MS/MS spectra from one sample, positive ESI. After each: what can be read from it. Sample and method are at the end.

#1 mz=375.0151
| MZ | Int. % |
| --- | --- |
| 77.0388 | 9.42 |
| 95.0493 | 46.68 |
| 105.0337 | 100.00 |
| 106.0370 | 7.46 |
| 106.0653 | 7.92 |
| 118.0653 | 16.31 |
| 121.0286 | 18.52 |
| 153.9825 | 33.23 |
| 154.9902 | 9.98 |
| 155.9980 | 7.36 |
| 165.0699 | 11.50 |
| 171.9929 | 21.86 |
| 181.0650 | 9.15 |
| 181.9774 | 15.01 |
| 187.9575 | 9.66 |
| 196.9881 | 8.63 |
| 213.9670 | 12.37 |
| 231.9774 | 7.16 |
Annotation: By mass alone: 118.0653 C8H8N+, 106.0653 C7H8N+, 95.0493 C6H7O+, 77.0388 C6H5+. Formula candidates: C14H13Cl2N2O6+ (96% of fragment height). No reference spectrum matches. Collision energy 60.

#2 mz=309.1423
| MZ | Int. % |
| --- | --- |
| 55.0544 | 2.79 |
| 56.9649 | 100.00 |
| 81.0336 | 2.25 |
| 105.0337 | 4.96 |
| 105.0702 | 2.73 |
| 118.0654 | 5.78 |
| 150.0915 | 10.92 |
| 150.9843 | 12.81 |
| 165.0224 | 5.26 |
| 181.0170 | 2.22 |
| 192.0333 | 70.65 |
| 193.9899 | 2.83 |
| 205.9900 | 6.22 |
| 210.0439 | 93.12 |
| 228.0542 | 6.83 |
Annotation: Best ion formula, uncertain: C13H22N2NaO5+. Another ion of the same compound would help confirm this. Much of the strong signal is not assigned to this ion. Collision energy 50.

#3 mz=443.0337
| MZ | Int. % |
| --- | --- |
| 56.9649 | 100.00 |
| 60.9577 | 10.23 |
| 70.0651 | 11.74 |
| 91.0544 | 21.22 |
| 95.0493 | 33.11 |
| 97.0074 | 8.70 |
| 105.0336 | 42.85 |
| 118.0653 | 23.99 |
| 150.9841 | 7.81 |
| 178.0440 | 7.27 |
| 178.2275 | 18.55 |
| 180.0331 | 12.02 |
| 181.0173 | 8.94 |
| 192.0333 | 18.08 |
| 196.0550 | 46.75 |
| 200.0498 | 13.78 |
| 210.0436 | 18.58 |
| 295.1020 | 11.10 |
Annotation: By mass alone: 118.0653 C8H8N+, 95.0493 C6H7O+, 91.0544 C7H7+, 70.0651 C4H8N+. No confident formula. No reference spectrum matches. Collision energy 80.

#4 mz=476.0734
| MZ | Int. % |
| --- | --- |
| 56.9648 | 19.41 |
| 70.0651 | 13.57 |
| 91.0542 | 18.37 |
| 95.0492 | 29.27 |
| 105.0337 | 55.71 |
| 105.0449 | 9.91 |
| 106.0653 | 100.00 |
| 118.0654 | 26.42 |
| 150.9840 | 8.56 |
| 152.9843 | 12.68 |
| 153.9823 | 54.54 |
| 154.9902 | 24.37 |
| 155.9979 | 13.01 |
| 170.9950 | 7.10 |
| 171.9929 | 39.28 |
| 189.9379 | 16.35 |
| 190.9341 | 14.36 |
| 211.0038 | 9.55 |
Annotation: By mass alone: 118.0654 C8H8N+, 106.0653 C7H8N+, 95.0492 C6H7O+, 91.0542 C7H7+, 70.0651 C4H8N+. No confident formula. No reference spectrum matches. Collision energy 80.

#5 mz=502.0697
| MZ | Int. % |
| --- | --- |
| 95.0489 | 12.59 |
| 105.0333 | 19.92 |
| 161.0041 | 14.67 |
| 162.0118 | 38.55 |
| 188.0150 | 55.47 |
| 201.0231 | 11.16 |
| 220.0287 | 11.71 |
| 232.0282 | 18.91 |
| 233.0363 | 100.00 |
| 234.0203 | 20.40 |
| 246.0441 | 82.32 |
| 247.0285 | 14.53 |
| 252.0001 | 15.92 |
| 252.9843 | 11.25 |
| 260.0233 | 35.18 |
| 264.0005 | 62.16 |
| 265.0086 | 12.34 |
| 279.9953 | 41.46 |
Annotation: By mass alone: 105.0333 C7H5O+, 95.0489 C6H7O+. No confident formula. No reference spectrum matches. Collision energy 80.

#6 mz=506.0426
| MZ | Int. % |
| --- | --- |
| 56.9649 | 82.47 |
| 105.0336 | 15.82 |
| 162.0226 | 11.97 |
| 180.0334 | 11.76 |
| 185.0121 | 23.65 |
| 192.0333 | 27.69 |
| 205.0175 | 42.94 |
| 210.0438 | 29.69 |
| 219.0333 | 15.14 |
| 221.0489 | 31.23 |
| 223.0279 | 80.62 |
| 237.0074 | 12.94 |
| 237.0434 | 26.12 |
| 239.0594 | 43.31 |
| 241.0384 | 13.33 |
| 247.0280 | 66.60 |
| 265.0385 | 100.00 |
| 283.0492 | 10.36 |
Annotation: No confident formula. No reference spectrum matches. Collision energy 80.

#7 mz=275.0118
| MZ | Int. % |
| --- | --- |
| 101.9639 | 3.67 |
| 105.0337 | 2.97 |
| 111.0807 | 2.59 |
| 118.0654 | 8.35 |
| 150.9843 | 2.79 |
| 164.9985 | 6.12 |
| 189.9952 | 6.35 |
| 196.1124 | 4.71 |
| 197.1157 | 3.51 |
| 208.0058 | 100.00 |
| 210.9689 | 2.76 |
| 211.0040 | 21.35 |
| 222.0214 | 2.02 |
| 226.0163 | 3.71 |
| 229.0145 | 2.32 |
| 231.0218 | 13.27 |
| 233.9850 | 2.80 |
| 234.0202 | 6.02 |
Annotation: Reads as iron adduct ion (FeC11H11N2O3+). This scan alone may not settle the call. Collision energy 25.

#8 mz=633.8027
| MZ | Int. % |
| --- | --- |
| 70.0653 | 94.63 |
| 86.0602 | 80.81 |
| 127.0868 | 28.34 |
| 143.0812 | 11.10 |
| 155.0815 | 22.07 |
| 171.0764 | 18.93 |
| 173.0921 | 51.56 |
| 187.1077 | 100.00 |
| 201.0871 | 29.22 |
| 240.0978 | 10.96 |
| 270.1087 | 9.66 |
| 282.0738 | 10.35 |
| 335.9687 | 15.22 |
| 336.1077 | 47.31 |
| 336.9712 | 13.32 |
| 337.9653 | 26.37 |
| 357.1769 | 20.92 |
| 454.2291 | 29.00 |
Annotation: By mass alone: 173.0921 C7H13N2O3+, 155.0815 C7H11N2O2+, 127.0868 C6H11N2O+, 86.0602 C4H8NO+, 70.0653 C4H8N+. No confident formula. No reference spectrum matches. Collision energy 40.

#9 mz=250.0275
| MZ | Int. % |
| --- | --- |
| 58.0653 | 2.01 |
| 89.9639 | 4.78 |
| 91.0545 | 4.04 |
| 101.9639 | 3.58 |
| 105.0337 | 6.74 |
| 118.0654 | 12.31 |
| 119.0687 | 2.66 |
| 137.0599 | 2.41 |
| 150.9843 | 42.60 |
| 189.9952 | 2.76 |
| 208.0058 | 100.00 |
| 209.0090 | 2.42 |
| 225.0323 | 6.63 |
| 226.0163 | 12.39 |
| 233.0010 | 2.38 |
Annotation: Reads as iron adduct ion (FeC9H12N3O2+). Collision energy 30.

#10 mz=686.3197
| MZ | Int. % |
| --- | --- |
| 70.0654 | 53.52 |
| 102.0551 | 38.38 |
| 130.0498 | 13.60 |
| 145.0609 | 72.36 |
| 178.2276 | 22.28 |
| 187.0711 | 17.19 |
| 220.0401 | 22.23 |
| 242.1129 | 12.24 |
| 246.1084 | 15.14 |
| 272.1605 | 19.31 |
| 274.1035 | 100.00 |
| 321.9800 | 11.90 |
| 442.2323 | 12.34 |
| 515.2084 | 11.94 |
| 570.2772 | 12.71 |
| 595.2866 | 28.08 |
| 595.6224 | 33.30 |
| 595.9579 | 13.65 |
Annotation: By mass alone: 145.0609 C5H9N2O3+, 130.0498 C5H8NO3+, 102.0551 C4H8NO2+, 70.0654 C4H8N+. No confident formula. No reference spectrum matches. Collision energy 20.

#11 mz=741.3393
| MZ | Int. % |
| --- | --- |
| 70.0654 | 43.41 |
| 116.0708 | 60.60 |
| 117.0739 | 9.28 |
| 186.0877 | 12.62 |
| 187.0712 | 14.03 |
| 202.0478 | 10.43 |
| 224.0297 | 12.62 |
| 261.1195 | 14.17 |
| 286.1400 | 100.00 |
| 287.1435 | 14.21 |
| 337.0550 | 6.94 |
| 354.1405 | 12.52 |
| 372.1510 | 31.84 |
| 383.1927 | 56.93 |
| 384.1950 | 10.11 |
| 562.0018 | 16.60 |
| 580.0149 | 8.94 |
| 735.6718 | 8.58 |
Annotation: By mass alone: 116.0708 C5H10NO2+, 70.0654 C4H8N+. No confident formula. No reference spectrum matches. Collision energy 20.

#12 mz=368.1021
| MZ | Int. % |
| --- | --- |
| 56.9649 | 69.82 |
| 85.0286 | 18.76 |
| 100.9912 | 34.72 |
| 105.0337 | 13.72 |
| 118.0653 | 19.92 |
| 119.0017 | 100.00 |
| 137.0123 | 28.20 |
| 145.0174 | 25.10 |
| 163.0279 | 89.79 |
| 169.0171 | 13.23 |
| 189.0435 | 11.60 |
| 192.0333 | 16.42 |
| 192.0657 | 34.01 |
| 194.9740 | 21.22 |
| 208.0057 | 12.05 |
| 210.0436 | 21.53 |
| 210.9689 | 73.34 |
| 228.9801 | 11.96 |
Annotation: By mass alone: 118.0653 C8H8N+, 85.0286 C4H5O2+. No confident formula. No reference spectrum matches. Collision energy 50.

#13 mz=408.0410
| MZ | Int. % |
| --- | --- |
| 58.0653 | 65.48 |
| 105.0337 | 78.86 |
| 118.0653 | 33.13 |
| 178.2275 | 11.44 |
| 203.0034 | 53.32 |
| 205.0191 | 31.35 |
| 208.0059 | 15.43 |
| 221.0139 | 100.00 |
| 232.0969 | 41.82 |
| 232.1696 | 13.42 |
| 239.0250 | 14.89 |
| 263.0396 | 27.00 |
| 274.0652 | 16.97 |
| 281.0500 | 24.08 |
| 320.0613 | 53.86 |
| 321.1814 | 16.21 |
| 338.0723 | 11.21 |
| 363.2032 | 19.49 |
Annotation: By mass alone: 118.0653 C8H8N+, 58.0653 C3H8N+. No confident formula. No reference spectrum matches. Collision energy 40.

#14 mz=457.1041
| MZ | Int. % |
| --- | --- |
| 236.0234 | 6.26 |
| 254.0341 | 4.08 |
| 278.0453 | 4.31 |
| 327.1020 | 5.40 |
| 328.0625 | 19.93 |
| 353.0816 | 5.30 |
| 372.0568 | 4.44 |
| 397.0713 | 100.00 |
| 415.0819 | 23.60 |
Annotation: Mass differences fit C5H7NO3 to 328.0625. Formula candidates: C17H23N4O7P2+ (92% of fragment height). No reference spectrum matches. Collision energy 20.

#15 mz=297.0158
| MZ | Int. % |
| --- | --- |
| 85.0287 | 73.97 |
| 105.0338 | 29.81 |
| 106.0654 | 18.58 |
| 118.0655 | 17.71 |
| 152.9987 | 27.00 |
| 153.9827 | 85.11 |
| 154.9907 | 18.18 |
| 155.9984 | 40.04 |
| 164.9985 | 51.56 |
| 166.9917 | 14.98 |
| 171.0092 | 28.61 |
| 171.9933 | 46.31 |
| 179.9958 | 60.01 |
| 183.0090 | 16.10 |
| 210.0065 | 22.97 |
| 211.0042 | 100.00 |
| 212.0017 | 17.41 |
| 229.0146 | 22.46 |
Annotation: By mass alone: 85.0287 C4H5O2+. No confident formula. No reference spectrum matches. Collision energy 40.

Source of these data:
Organism listed for the study: Homo sapiens
Title: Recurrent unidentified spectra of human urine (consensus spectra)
